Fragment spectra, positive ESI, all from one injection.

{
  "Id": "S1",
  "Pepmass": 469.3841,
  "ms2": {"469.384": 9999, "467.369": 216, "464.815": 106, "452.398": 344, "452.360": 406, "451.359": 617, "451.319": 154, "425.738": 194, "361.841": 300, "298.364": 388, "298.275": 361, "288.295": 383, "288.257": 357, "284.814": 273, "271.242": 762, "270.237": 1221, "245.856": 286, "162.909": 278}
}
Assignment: Tentative composition C26H54NaO5+. This ion alone may not settle the call. Elutes at 515 s.

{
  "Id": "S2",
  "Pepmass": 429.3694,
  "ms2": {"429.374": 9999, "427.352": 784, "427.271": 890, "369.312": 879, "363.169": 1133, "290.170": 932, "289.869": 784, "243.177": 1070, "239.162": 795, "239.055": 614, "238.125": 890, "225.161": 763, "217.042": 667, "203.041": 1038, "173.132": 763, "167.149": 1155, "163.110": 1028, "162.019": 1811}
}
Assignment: Tentative composition C29H49O2+. This scan alone may not settle the call. Elutes at 516 s.

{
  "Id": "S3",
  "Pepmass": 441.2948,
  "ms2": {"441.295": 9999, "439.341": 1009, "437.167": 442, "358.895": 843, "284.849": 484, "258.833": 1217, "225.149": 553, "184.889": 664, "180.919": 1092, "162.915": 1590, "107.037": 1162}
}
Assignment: Tentative composition C26H42NaO4+. This ion alone may not settle the call. Elutes at 521 s.

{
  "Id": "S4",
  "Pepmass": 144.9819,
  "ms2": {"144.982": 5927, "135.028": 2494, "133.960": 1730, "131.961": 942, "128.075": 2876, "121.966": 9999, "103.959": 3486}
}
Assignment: Tentative composition C5H2N2NaS+. This scan alone may not settle the call. Much of the strong signal is not assigned to this ion. Elutes at 524 s.

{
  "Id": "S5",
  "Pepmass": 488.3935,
  "ms2": {"469.326": 485, "426.349": 285, "381.796": 781, "361.926": 285, "343.815": 314, "329.267": 154, "328.253": 1808, "327.253": [9999, "C19H35O4+ (loss of C8H19NO2)"], "327.113": 262, "321.103": 388, "318.786": 274, "308.802": 257, "226.956": 627, "172.863": 342, "163.146": 417}
}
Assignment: Tentative composition C27H54NO6+. Elutes at 528 s.

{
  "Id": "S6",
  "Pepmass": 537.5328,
  "ms2": {"537.535": [9999, "C34H69N2O2+ precursor"], "520.512": 191, "488.381": 138, "374.229": 128, "354.911": 142, "342.193": 130, "301.312": 128, "300.307": 464, "299.306": [2673, "C18H39N2O+"], "285.258": 131, "284.281": 138, "283.283": 1889, "282.278": [7270, "C18H36NO+"], "282.236": 220, "281.293": [1874, "C18H37N2+"], "254.245": 226, "188.101": 166, "85.061": 149}
}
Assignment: [M+H]+ of C34H68N2O2; a weak lead is N-[2-(hexadecanoylamino)ethyl]hexadecanamide, CCCCCCCCCCCCCCCC(=O)NCCNC(=O)CCCCCCCCCCCCCCC or something close to it. Likely class: Fatty Acyls. (p = 0.67). Elutes at 532 s.
Ranked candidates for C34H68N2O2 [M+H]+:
N-[2-(hexadecanoylamino)ethyl]hexadecanamide, CCCCCCCCCCCCCCCC(=O)NCCNC(=O)CCCCCCCCCCCCCCC 67%
other 33%

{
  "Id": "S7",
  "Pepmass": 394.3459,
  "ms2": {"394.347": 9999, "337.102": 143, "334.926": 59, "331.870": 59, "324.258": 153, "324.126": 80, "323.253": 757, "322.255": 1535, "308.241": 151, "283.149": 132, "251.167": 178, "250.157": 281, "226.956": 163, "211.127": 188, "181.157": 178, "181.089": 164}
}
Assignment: Tentatively DODPA, CC(C)(C)CC(C)(C)c1ccc(Nc2ccc(C(C)(C)CC(C)(C)C)cc2)cc1 (C28H43N, [M+H]+). Elutes at 539 s.

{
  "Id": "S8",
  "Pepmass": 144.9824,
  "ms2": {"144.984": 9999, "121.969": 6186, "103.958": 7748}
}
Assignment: Tentative composition C5H2N2NaS+. This scan alone may not settle the call. Much of the strong signal is not assigned to this ion. Elutes at 544 s.

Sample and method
Species: Homo sapiens
Instrument: maXis
This injection: method: C18 reverse phase, ESI positive, maXis; material: facial skin swab; extract: ethanol-water 1:1; clinical group: healthy
Dataset: Shiseido skin samples
Keywords: skin, beauty products
